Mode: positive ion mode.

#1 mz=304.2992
104.9140,5.7;191.1205,6.3;212.2374,100.0 C14H30N+ loss of C7H8;213.2408,18.0;222.9397,7.5;233.1026,6.2;248.9866,8.3;250.9677,14.8;266.9955,6.1;304.2989,80.9 C21H38N+ (precursor)
Annotation: [M]+ of C21H38N; a weak lead is Benzododecinium, CCCCCCCCCCCC[N+](C)(C)Cc1ccccc1 or something close to it. Class: Benzene and substituted derivatives. Confidence 0.57. RT 17.2 min. CE 15.
Possible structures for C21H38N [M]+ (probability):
  Benzododecinium, CCCCCCCCCCCC[N+](C)(C)Cc1ccccc1: 0.57
  none of these: 0.43

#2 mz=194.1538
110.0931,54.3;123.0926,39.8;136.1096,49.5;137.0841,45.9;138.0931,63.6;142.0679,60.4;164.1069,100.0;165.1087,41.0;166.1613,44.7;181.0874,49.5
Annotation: Ion formula probably C12H20NO+. Much of the strong signal is not assigned to this ion. RT 18.6 min. CE 15.

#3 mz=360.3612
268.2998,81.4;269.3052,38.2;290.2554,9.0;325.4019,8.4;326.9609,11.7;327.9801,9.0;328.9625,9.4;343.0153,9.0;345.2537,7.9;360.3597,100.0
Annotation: [M]+ of C25H46N; a weak lead is Cetalkonium, CCCCCCCCCCCCCCCC[N+](C)(C)Cc1ccccc1 or something close to it. RT 17.0 min. CE 15.

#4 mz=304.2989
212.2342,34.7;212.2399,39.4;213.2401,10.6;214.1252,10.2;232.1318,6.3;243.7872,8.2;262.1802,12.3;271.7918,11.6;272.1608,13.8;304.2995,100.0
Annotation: Ion formula probably C21H38N+. Much of the strong signal is not assigned to this ion. RT 18.0 min. CE 15.

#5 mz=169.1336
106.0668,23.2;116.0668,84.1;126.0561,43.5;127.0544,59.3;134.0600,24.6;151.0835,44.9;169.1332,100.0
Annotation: Composition C9H17N2O+; not identified further. A better scan would help confirm this. Much of the strong signal is not assigned to this ion. RT 17.6 min. CE 15.

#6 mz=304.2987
165.1110,6.0;209.1709,6.7;212.2366,99.4 C14H30N+ loss of C7H8;228.1417,7.9;247.1207,6.0;250.9682,14.5;262.1822,20.3;265.0155,8.2;267.0015,10.5;304.2989,100.0 C21H38N+ (precursor)
Annotation: [M]+ of C21H38N; a weak lead is Benzododecinium, CCCCCCCCCCCC[N+](C)(C)Cc1ccccc1 or something close to it. Confidence 0.57. RT 19.0 min. CE 15.
Possible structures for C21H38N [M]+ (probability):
  Benzododecinium, CCCCCCCCCCCC[N+](C)(C)Cc1ccccc1: 0.57
  none of these: 0.43

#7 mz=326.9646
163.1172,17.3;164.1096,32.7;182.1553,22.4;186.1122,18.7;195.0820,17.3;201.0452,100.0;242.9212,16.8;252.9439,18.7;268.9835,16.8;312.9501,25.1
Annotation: Formula: undetermined. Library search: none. The spectrum may be mixed. RT 15.6 min. CE 15.

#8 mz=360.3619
132.0820,5.7;149.0248,5.8;231.2121,10.7 C17H27+;268.2991,100.0 C18H38N+ loss of C7H8;269.2552,4.8;269.3034,13.3;324.3637,5.8;324.9898,5.1;326.9865,5.0;360.3610,99.6 C25H46N+ (precursor)
Annotation: [M]+ of C25H46N; a weak lead is Cetalkonium, CCCCCCCCCCCCCCCC[N+](C)(C)Cc1ccccc1 or something close to it. Class: Benzene and substituted derivatives. Confidence 0.61. RT 18.9 min. CE 15.
Possible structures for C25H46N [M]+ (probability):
  Cetalkonium, CCCCCCCCCCCCCCCC[N+](C)(C)Cc1ccccc1: 0.61
  benzyl-diethyl-tetradecylazanium, CCCCCCCCCCCCCC[N+](CC)(CC)Cc1ccccc1: 0.03
  none of these: 0.36

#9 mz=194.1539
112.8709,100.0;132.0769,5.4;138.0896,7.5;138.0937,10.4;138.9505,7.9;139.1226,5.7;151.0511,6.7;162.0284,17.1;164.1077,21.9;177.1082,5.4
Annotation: Ion formula probably C12H20NO+. A better scan would help confirm this. Much of the strong signal is not assigned to this ion. RT 16.7 min. CE 15.

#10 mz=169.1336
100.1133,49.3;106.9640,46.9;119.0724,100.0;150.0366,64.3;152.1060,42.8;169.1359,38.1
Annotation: Ion formula probably C9H17N2O+. RT 15.6 min. CE 15.

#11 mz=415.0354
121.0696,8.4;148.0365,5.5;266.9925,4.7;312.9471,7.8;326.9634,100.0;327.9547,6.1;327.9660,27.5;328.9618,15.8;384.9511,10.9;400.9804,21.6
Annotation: Reads as inorganic or metal-containing ion. A better scan would help confirm this. Confidence 0.78. RT 15.6 min. CE 15.

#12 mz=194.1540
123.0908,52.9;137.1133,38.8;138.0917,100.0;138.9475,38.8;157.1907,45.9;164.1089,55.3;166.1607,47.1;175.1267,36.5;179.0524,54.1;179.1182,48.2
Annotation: Ion formula probably C12H20NO+. Much of the strong signal is not assigned to this ion. RT 15.9 min. CE 15.

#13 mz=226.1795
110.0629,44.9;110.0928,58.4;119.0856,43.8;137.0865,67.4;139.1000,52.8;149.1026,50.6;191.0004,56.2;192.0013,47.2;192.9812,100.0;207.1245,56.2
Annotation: Ion formula probably C13H24NO2+. Much of the strong signal is not assigned to this ion. RT 16.5 min. CE 15.

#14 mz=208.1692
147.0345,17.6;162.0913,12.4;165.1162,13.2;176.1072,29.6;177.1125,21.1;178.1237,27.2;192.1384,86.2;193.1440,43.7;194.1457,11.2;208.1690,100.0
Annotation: Composition C13H22NO+; not identified further. A better scan would help confirm this. RT 15.9 min. CE 15.

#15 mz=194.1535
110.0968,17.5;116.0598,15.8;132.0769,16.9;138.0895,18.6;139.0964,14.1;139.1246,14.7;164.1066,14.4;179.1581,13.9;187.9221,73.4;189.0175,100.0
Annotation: Ion formula probably C12H20NO+. A better scan would help confirm this. Much of the strong signal is not assigned to this ion. RT 18.1 min. CE 15.

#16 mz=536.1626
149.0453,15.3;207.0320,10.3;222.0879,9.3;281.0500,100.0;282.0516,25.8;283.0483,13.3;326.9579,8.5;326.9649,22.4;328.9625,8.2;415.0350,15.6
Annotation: Reads as siloxane background ion. Confidence 0.95. RT 17.9 min. CE 15.

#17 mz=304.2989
143.0837,5.3;176.1097,6.4;212.2363,100.0 C14H30N+ loss of C7H8;213.2397,19.9;250.9650,14.3;262.1813,15.4;265.0236,6.1;266.9979,17.3;268.9828,7.2;304.2984,94.3 C21H38N+ (precursor)
Annotation: [M]+ of C21H38N; a weak lead is Benzododecinium, CCCCCCCCCCCC[N+](C)(C)Cc1ccccc1 or something close to it. Class: Benzene and substituted derivatives. Confidence 0.57. RT 18.5 min. CE 15.
Possible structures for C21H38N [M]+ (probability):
  Benzododecinium, CCCCCCCCCCCC[N+](C)(C)Cc1ccccc1: 0.57
  none of these: 0.43

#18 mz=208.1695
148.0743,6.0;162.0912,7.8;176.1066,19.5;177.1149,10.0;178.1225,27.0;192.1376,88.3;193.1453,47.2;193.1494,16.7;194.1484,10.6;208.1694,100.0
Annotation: Tentative formulas, best first: C13H22NO+ 0.62. Top candidate: [M+H]+ of C13H21NO. If C13H22NO+: fragment formulas: 192.1376 C12H18NO+, 178.1225 C11H16NO+. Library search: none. RT 18.9 min. CE 15.

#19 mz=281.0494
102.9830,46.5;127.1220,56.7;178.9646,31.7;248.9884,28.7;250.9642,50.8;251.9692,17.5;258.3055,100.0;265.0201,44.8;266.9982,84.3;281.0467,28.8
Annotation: Formula: undetermined. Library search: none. RT 15.8 min. CE 15.

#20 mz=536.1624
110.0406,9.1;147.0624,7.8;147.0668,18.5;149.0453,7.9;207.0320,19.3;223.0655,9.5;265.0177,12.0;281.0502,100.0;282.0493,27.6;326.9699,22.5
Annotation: Reads as siloxane background ion. Confidence 0.95. RT 19.4 min. CE 15.

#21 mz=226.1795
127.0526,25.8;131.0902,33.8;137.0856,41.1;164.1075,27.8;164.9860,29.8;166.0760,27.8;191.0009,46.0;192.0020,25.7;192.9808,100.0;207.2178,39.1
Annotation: Composition C13H24NO2+; not identified further. A better scan would help confirm this. Much of the strong signal is not assigned to this ion. RT 15.8 min. CE 15.

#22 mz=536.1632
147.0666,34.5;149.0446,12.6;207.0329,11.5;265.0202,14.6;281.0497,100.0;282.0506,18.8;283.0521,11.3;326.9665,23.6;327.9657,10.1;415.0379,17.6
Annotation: Reads as siloxane background ion. Confidence 0.95. RT 17.4 min. CE 15.

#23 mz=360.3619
101.0185,23.5;165.1178,9.7;237.1498,11.8;240.2673,9.0 C16H34N+;268.2447,8.5;268.2985,100.0 C18H38N+ loss of C7H8;269.2995,14.6;317.1693,8.5;326.9660,17.8;360.3618,85.4 C25H46N+ (precursor)
Annotation: [M]+ of C25H46N; a weak lead is Cetalkonium, CCCCCCCCCCCCCCCC[N+](C)(C)Cc1ccccc1 or something close to it. Class: Benzene and substituted derivatives. Confidence 0.57. RT 17.5 min. CE 15.
Possible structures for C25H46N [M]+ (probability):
  Cetalkonium, CCCCCCCCCCCCCCCC[N+](C)(C)Cc1ccccc1: 0.57
  none of these: 0.43

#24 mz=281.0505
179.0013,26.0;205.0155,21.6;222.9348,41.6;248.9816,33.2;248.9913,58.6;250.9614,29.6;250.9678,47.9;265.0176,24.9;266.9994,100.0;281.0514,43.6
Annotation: Formula: undetermined. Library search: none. RT 18.0 min. CE 15.

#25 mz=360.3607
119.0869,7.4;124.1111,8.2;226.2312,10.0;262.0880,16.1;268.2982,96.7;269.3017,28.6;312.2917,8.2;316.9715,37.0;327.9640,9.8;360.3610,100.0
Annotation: Ion formula probably C25H46N+. RT 18.1 min. CE 15.

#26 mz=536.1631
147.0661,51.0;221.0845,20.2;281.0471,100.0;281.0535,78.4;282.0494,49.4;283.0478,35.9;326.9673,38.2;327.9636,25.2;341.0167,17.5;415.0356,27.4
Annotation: Reads as siloxane background ion. Confidence 0.95. RT 18.6 min. CE 15.

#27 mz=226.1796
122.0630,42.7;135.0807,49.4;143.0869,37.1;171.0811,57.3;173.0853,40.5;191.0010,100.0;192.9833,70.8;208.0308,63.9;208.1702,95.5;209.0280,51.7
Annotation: Ion formula probably C13H24NO2+. Much of the strong signal is not assigned to this ion. RT 17.5 min. CE 15.

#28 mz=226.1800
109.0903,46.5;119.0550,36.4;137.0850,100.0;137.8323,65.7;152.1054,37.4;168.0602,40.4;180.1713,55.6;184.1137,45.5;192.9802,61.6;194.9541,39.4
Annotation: Ion formula probably C13H24NO2+. Much of the strong signal is not assigned to this ion. RT 18.8 min. CE 15.

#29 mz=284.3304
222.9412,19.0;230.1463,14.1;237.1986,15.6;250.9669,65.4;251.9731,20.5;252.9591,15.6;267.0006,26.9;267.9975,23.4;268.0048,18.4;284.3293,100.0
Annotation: Ion formula probably C19H42N+. Much of the strong signal is not assigned to this ion. The spectrum may be mixed. RT 18.0 min. CE 15.

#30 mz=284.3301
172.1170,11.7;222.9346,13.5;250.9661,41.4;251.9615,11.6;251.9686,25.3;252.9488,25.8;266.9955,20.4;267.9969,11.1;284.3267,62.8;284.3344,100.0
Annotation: Ion formula probably C19H42N+. Much of the strong signal is not assigned to this ion. RT 19.1 min. CE 15.

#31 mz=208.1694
113.9761,17.6;162.0921,17.5;176.1092,27.1;177.1135,13.3;178.1221,44.2 C11H16NO+ loss of C2H6;192.1389,93.4 C12H18NO+ loss of CH4;193.1383,8.5;193.1457,52.1 C12H19NO+•;194.1485,11.6;208.1693,100.0 C13H22NO+ (precursor)
Annotation: Ion formula probably C13H22NO+. This ion alone may not settle the call. Confidence 0.53. RT 17.8 min. CE 15.

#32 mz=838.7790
143.8200,14.7;473.1124,10.3;537.4797,38.1;537.4949,31.9;538.4834,17.2;551.5013,52.7 C35H67O4+;552.5109,20.3;565.5159,100.0 C36H69O4+;566.5197,41.1;580.5389,23.3
Annotation: Ion formula probably C52H104NO6+. Class: Glycerolipids. Confidence 0.86. RT 16.1 min. CE 15.

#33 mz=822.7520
523.4642,41.5;523.4738,28.4 C33H63O4+;549.4847,95.0 C35H65O4+;550.4876,51.8 C34H64NO4+;551.4927,100.0;551.5056,98.9 C35H67O4+;552.5021,41.9 C34H66NO4+;552.5095,17.4;577.5125,14.8;578.5167,18.0 C36H68NO4+
Annotation: Composition C51H100NO6+; not identified further. Class: Glycerolipids. A better scan would help confirm this. Confidence 0.94. RT 15.9 min. CE 15.

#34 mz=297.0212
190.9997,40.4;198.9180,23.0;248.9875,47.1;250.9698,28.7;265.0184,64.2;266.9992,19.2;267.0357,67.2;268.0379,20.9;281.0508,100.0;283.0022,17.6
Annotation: Formula: undetermined. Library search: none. The spectrum may be mixed. RT 15.6 min. CE 15.

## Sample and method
Mass spectrometer: Waters SYNAPT G2-S
